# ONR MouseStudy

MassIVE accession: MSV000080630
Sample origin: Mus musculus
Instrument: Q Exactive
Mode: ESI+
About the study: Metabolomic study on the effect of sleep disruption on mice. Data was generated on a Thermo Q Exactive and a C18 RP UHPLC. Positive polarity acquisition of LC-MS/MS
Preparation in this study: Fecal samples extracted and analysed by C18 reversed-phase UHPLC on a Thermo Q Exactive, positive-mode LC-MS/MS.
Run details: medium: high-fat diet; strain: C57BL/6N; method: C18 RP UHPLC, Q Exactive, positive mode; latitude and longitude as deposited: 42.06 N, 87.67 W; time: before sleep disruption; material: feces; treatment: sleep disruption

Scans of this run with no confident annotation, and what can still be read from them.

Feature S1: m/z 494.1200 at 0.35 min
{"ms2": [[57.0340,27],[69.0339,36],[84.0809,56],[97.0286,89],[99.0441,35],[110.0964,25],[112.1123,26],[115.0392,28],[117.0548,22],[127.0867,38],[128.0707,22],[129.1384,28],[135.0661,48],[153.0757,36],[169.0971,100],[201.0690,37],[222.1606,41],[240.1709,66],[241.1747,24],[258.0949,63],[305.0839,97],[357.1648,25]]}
Low-mass fragments fit 129.1384 C7H17N2+, 117.0548 C5H9O3+, 115.0392 C5H7O3+, 112.1123 C7H14N+, 110.0964 C7H12N+, 84.0809 C5H10N+, 57.0340 C3H5O+.

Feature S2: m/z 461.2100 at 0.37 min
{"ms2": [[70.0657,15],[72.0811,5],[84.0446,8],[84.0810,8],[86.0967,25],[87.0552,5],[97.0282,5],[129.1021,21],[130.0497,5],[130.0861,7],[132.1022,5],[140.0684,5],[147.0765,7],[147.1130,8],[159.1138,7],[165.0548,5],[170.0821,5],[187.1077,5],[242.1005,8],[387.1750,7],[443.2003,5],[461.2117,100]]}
Precursor loses H2O to 443.2003. Low-mass fragments fit 130.0497 C5H8NO3+, 87.0552 C3H7N2O+, 86.0967 C5H12N+, 84.0810 C5H10N+, 84.0446 C4H6NO+, 72.0811 C4H10N+, 70.0657 C4H8N+. Ranked ion formulas (unconfirmed): C24H33N2O5S+ (96% of fragment height); C20H33N2O10+ (96% of fragment height).

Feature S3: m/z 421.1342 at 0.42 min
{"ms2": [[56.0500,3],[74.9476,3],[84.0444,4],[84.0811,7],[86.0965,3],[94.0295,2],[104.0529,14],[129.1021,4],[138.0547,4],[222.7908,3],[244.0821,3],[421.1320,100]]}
Low-mass fragments fit 86.0965 C5H12N+, 84.0811 C5H10N+, 84.0444 C4H6NO+, 56.0500 C3H6N+.
